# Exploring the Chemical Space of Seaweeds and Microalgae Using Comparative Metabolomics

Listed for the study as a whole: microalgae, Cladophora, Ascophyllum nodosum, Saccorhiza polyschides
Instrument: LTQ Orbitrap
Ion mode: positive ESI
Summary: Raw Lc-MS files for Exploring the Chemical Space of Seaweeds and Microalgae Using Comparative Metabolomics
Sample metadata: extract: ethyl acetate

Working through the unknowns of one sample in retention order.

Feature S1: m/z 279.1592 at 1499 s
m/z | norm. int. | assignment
148.9968 | 1 | 
149.0230 | 100 | C8H5O3+ loss of C8H18O
149.1025 | 1 | 
165.1275 | 1 | 
167.0338 | 1 | 
205.0855 | 17 | C12H13O3+ loss of C4H10O
223.0964 | 1 | 
243.2103 | 5 | 
261.2209 | 12 | 
Annotation: Likely formula C16H22O4 ([M+H]+, ion C16H23O4+). Class: Benzene and substituted derivatives. Estimated probability 0.96.
Structure candidates for C16H22O4 [M+H]+, most likely first: Dibutyl phthalate, CCCCOC(=O)c1ccccc1C(=O)OCCCC (0.30) | Diisobutyl phthalate, CC(C)COC(=O)c1ccccc1C(=O)OCC(C)C (0.17) | something else (0.53)

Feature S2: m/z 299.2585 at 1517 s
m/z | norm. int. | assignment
70.0587 | 2 | 
110.1350 | 2 | 
143.8661 | 2 | 
157.1225 | 2 | 
165.1281 | 2 | 
171.1375 | 4 | 
179.1431 | 5 | 
183.1375 | 4 | 
185.1537 | 4 | C11H21O2+ loss of C7H14O
193.1588 | 4 | 
197.1537 | 3 | 
199.1690 | 3 | 
200.8038 | 2 | 
207.1746 | 2 | 
211.1687 | 5 | C13H23O2+ loss of C5H12O
221.2245 | 2 | 
225.1844 | 3 | 
227.8403 | 2 | 
234.7414 | 2 | 
245.2260 | 21 | C18H29+ loss of 3 H2O
263.2364 | 100 | C18H31O+ loss of 2 H2O
274.8329 | 2 | 
280.2347 | 40 | 
281.1897 | 7 | 
281.2469 | 48 | C18H33O2+ loss of H2O
292.7095 | 1 | 
292.9182 | 2 | 
293.2015 | 2 | 
Annotation: Tentative composition C18H35O3+. Estimated probability 0.80.

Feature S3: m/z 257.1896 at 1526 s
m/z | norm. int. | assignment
62.0484 | 2 | 
77.9953 | 2 | 
112.0259 | 2 | 
124.1639 | 2 | 
135.1383 | 2 | 
141.1527 | 1 | 
143.8167 | 2 | 
157.1014 | 5 | C12H13+ loss of C6H12O
159.0848 | 2 | 
159.1167 | 4 | 
164.8129 | 2 | 
169.1006 | 3 | 
171.1167 | 7 | C13H15+ loss of C5H10O
173.1324 | 20 | C13H17+ loss of C5H8O
183.1167 | 7 | C14H15+ loss of C4H10O
187.1113 | 3 | 
197.1322 | 7 | C15H17+ loss of C3H8O
201.1275 | 7 | C14H17O+ loss of C4H8
211.1474 | 3 | 
211.1842 | 2 | 
213.1631 | 10 | C16H21+ loss of C2H4O
215.1432 | 3 | 
215.1785 | 2 | 
229.1588 | 2 | 
229.1950 | 6 | C17H25+ loss of CO
238.9954 | 2 | 
239.1555 | 2 | 
239.1790 | 100 | C18H23+ loss of H2O
Annotation: Tentative composition C18H25O+. Estimated probability 0.78.

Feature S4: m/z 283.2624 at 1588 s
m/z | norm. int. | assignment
68.9699 | 5 | 
70.0141 | 4 | 
74.0849 | 5 | 
87.0563 | 5 | 
88.0496 | 5 | 
96.8969 | 4 | 
123.0643 | 5 | 
139.1748 | 4 | 
141.9841 | 5 | 
186.2157 | 4 | 
195.1738 | 31 | C13H23O+ loss of C5H12O
196.1911 | 4 | 
199.1681 | 6 | 
247.2413 | 26 | C18H31+ loss of 2 H2O
256.3047 | 5 | 
265.2518 | 100 | C18H33O+ loss of H2O
Annotation: Tentative composition C18H35O2+. This scan alone may not settle the call. Estimated probability 0.66.

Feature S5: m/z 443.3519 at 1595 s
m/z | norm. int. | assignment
173.0953 | 5 | C12H13O+
175.1115 | 11 | C12H15O+
191.1067 | 6 | C12H15O2+
195.1739 | 7 | C13H23O+
201.1264 | 9 | 
209.1316 | 7 | C16H17+
215.1427 | 11 | C15H19O+
251.1790 | 9 | 
252.0578 | 6 | 
253.1932 | 6 | 
256.2545 | 7 | 
269.1895 | 21 | C19H25O+ loss of C10H22O2
281.2257 | 6 | C21H29+ loss of C8H18O3
285.1844 | 21 | C19H25O2+ loss of C10H22O
287.1997 | 24 | C19H27O2+ loss of C10H20O
292.9764 | 6 | 
297.2207 | 12 | C21H29O+ loss of C8H18O2
299.2357 | 6 | 
311.2358 | 8 | 
315.2307 | 16 | 
329.2216 | 7 | 
373.7104 | 6 | 
389.3184 | 17 | 
389.4789 | 7 | 
407.3302 | 48 | C29H43O+ loss of 2 H2O
408.3343 | 7 | 
425.3403 | 100 | C29H45O2+ loss of H2O
426.3437 | 16 | 
Annotation: Likely formula C29H46O3 ([M+H]+, ion C29H47O3+). Estimated probability 0.84.

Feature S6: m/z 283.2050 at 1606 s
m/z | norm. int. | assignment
129.0704 | 2 | 
157.1008 | 2 | 
171.1163 | 4 | 
181.1007 | 4 | C14H13+ loss of C6H14O
183.1164 | 4 | C14H15+ loss of C6H12O
185.1322 | 9 | C14H17+ loss of C6H10O
195.1163 | 6 | C15H15+ loss of C5H12O
197.1324 | 7 | C15H17+ loss of C5H10O
199.1111 | 4 | C14H15O+ loss of C6H12
199.1478 | 11 | C15H19+ loss of C5H8O
199.1572 | 2 | 
201.1280 | 2 | 
209.1326 | 9 | C16H17+ loss of C4H10O
213.1276 | 5 | C15H17O+ loss of C5H10
213.1634 | 3 | 
220.7922 | 2 | 
223.1477 | 10 | C17H19+ loss of C3H8O
224.7708 | 2 | 
227.1430 | 4 | 
237.1630 | 3 | 
239.1787 | 5 | C18H23+ loss of C2H4O
241.1586 | 4 | 
250.1501 | 2 | 
252.0582 | 2 | 
255.0285 | 2 | 
255.2101 | 9 | C19H27+ loss of CO
256.2112 | 3 | 
265.1945 | 100 | C20H25+ loss of H2O
Annotation: Tentative composition C20H27O+. Estimated probability 0.80.

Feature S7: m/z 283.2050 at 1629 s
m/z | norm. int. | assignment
157.1011 | 2 | 
167.0856 | 2 | 
169.1012 | 2 | 
171.1167 | 5 | C13H15+ loss of C7H12O
181.1006 | 4 | C14H13+ loss of C6H14O
183.1167 | 5 | C14H15+ loss of C6H12O
185.0958 | 2 | 
185.1323 | 6 | C14H17+ loss of C6H10O
195.1167 | 10 | C15H15+ loss of C5H12O
197.1324 | 5 | C15H17+ loss of C5H10O
199.1115 | 9 | C14H15O+ loss of C6H12
199.1477 | 8 | C15H19+ loss of C5H8O
201.1269 | 4 | 
209.1321 | 13 | C16H17+ loss of C4H10O
211.1474 | 3 | 
213.1268 | 7 | C15H17O+ loss of C5H10
213.1634 | 2 | 
223.1478 | 12 | C17H19+ loss of C3H8O
225.1631 | 2 | 
227.1430 | 6 | C16H19O+ loss of C4H8
237.1637 | 6 | C18H21+ loss of C2H6O
239.1789 | 11 | C18H23+ loss of C2H4O
241.1580 | 9 | C17H21O+ loss of C3H6
241.1942 | 3 | 
255.2101 | 9 | C19H27+ loss of CO
256.2651 | 2 | 
256.3135 | 2 | 
265.1945 | 100 | C20H25+ loss of H2O
Annotation: Tentative composition C20H27O+. Estimated probability 0.80.

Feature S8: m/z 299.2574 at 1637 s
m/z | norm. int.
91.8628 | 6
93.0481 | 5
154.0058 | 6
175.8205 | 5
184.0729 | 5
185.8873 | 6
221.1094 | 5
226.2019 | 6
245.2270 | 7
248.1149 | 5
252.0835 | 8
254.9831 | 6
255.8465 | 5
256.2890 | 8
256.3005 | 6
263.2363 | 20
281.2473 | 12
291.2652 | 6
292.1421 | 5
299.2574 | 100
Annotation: Tentative composition C18H35O3+. This scan alone may not settle the call.

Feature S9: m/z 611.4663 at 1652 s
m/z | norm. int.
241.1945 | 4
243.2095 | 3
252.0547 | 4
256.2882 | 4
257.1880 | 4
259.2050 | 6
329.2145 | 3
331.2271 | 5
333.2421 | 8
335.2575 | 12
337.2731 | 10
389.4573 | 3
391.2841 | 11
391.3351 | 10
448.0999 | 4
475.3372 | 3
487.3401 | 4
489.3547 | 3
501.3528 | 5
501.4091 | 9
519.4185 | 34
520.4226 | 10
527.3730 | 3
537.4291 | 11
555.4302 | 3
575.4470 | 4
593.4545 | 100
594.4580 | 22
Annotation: Tentative composition C39H63O5+.

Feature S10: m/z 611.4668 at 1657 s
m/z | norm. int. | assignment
239.1788 | 3 | 
241.1949 | 5 | C18H25+
257.1895 | 4 | 
259.2057 | 4 | 
293.0764 | 3 | 
331.2255 | 4 | 
333.2409 | 9 | 
335.2574 | 15 | C21H35O3+
337.2732 | 10 | C21H37O3+
381.3124 | 4 | 
391.2839 | 11 | C24H39O4+
391.3351 | 19 | C29H43+
448.1155 | 4 | 
487.3399 | 4 | 
489.3579 | 5 | C30H49O5+ loss of C9H14
501.3566 | 5 | C31H49O5+ loss of C8H14
501.4074 | 8 | 
502.4099 | 4 | 
515.3770 | 3 | 
519.4183 | 33 | C36H55O2+ loss of C3H8O3
520.4218 | 12 | 
527.3721 | 4 | 
529.3892 | 3 | 
537.4291 | 15 | C36H57O3+ loss of C3H6O2
538.4302 | 5 | 
575.4433 | 4 | 
593.4550 | 100 | C39H61O4+ loss of H2O
594.4581 | 24 | 
Annotation: Tentative composition C39H63O5+. Estimated probability 0.65.

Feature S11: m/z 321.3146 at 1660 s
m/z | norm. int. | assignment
82.0015 | 4 | 
92.0558 | 4 | 
112.0306 | 3 | 
123.0065 | 3 | 
135.9561 | 3 | 
143.9736 | 3 | 
146.9410 | 3 | 
149.9630 | 3 | 
151.8914 | 3 | 
157.8259 | 3 | 
165.1452 | 3 | 
167.9198 | 3 | 
175.1883 | 3 | 
179.1803 | 3 | 
205.1945 | 5 | C15H25+ loss of C7H16O
233.1061 | 3 | 
256.2466 | 3 | 
256.2699 | 6 | 
282.2788 | 3 | 
283.0578 | 3 | 
292.9355 | 3 | 
295.7715 | 3 | 
302.2917 | 40 | 
303.3041 | 100 | C22H39+ loss of H2O
Annotation: Tentative composition C22H41O+. Another ion of the same compound would help confirm this. Estimated probability 0.58.

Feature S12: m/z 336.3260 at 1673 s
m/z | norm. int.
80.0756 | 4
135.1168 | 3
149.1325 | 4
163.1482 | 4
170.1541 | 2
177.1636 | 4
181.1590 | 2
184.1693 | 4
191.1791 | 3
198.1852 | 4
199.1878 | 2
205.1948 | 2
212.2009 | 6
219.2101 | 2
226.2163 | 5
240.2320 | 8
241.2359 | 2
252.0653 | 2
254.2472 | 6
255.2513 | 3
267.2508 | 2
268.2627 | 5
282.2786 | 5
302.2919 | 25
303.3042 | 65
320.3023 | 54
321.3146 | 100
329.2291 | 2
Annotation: Tentative composition C22H42NO+.

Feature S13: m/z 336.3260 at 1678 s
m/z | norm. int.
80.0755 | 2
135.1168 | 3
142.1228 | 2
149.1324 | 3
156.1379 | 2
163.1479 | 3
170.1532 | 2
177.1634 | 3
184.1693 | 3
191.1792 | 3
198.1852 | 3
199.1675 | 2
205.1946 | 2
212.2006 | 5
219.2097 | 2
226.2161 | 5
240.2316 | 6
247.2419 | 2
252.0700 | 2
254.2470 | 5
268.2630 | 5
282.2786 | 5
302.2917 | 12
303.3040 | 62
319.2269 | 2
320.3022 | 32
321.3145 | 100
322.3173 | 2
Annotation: Tentative composition C22H42NO+.

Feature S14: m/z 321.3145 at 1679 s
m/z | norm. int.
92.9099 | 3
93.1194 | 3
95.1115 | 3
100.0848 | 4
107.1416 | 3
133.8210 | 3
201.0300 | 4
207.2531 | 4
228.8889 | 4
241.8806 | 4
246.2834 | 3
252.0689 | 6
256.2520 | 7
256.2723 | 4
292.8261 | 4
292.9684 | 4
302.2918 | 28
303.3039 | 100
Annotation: Neutral losses: H2O to 303.3039. Ranked ion formulas (unconfirmed): C22H41O+, score 0.44.

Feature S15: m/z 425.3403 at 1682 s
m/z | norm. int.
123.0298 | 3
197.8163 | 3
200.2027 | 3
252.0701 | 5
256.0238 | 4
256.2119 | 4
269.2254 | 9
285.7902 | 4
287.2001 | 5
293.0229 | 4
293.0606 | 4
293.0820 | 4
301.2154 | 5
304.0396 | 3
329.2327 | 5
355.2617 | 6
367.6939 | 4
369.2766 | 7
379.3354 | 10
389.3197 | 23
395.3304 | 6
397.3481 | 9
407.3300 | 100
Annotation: Neutral losses: H2O to 407.3300, 2 H2O to 389.3197, CH2O2 to 379.3354. Ranked ion formulas (unconfirmed): C29H45O2+, score 0.79. Assuming C29H45O2+: fragment formulas: 407.3300 C29H43O+, 395.3304 C28H43O+, 389.3197 C29H41+, 379.3354 C28H43+, 301.2154 C20H29O2+, 287.2001 C19H27O2+, 269.2254 C20H29+.

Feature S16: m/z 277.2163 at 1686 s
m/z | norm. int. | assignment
121.1010 | 18 | C9H13+ loss of C9H16O2
133.1008 | 6 | C10H13+ loss of C8H16O2
135.1167 | 23 | C10H15+ loss of C8H14O2
149.0960 | 7 | C10H13O+ loss of C8H16O
149.1322 | 34 | C11H17+ loss of C7H12O2
159.1166 | 6 | C12H15+ loss of C6H14O2
161.1323 | 18 | C12H17+ loss of C6H12O2
163.1114 | 9 | C11H15O+ loss of C7H14O
163.1478 | 41 | C12H19+ loss of C6H10O2
167.1066 | 8 | C10H15O2+ loss of C8H14
171.1166 | 6 | 
175.1478 | 20 | C13H19+ loss of C5H10O2
177.1636 | 10 | C13H21+ loss of C5H8O2
181.1219 | 19 | C11H17O2+ loss of C7H12
185.1321 | 9 | 
189.1268 | 7 | C13H17O+ loss of C5H12O
193.1222 | 14 | C12H17O2+ loss of C6H12
195.1378 | 26 | C12H19O2+ loss of C6H10
203.1426 | 6 | C14H19O+ loss of C4H10O
207.1375 | 38 | C13H19O2+ loss of C5H10
217.1585 | 7 | C15H21O+ loss of C3H8O
217.1946 | 16 | C16H25+ loss of C2H4O2
221.1531 | 44 | C14H21O2+ loss of C4H8
231.1738 | 7 | C16H23O+ loss of C2H6O
231.2100 | 9 | C17H27+ loss of CH2O2
235.1686 | 26 | C15H23O2+ loss of C3H6
241.1945 | 60 | C18H25+ loss of 2 H2O
259.2050 | 100 | C18H27O+ loss of H2O
Annotation: Tentatively the lipid FA 18:4 (C18H28O2, [M+H]+). Estimated probability 0.51.

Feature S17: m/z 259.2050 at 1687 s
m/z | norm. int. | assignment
60.0833 | 5 | 
67.0095 | 5 | 
67.9617 | 5 | 
78.9966 | 5 | 
89.8624 | 5 | 
99.0798 | 5 | C6H11O+ loss of C12H16
112.0324 | 5 | 
139.8292 | 5 | 
146.9861 | 5 | 
149.0569 | 4 | 
156.8370 | 5 | 
159.1162 | 6 | C12H15+ loss of C6H12O
161.1327 | 7 | C12H17+ loss of C6H10O
171.1163 | 6 | C13H15+ loss of C5H12O
175.1476 | 14 | C13H19+ loss of C5H8O
214.2729 | 5 | 
231.2104 | 6 | C17H27+ loss of CO
241.1945 | 100 | C18H25+ loss of H2O
244.8535 | 6 | 
252.0740 | 9 | 
255.9948 | 5 | 
Annotation: Tentative composition C18H27O+. Possibly formed in the source. Estimated probability 0.80.

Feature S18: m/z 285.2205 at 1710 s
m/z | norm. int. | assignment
129.0697 | 4 | 
141.0696 | 3 | 
145.1010 | 4 | C11H13+ loss of C9H16O
155.0859 | 2 | 
157.1011 | 4 | C12H13+ loss of C8H16O
159.1166 | 2 | 
169.1010 | 12 | C13H13+ loss of C7H16O
171.1168 | 11 | C13H15+ loss of C7H14O
173.1323 | 3 | 
183.1165 | 20 | C14H15+ loss of C6H14O
185.1319 | 6 | C14H17+ loss of C6H12O
187.1114 | 7 | C13H15O+ loss of C7H14
187.1479 | 3 | 
193.9562 | 2 | 
197.1322 | 12 | C15H17+ loss of C5H12O
199.1482 | 2 | 
201.1272 | 22 | C14H17O+ loss of C6H12
201.1637 | 5 | C15H21+ loss of C5H8O
211.1478 | 10 | C16H19+ loss of C4H10O
215.1427 | 12 | C15H19O+ loss of C5H10
225.1629 | 5 | C17H21+ loss of C3H8O
229.1584 | 4 | C16H21O+ loss of C4H8
241.1948 | 12 | C18H25+ loss of C2H4O
252.0645 | 2 | 
256.2203 | 2 | 
256.2395 | 2 | 
257.2256 | 5 | C19H29+ loss of CO
267.2101 | 100 | C20H27+ loss of H2O
Annotation: Tentative composition C20H29O+. Estimated probability 0.82.

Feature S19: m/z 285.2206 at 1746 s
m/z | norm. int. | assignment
74.9218 | 5 | 
95.8724 | 5 | 
100.0403 | 6 | 
109.8615 | 6 | 
111.9531 | 5 | 
130.0373 | 5 | 
146.9942 | 6 | 
160.1974 | 5 | 
169.1010 | 9 | C13H13+ loss of C7H16O
183.1171 | 7 | C14H15+ loss of C6H14O
189.0149 | 5 | 
192.1230 | 6 | 
197.7995 | 7 | 
200.8412 | 5 | 
201.1271 | 22 | C14H17O+ loss of C6H12
241.1956 | 7 | C18H25+ loss of C2H4O
252.0796 | 7 | 
252.0918 | 8 | 
256.2829 | 8 | 
267.2101 | 100 | C20H27+ loss of H2O
Annotation: Tentative composition C20H29O+. This scan alone may not settle the call. Estimated probability 0.81.
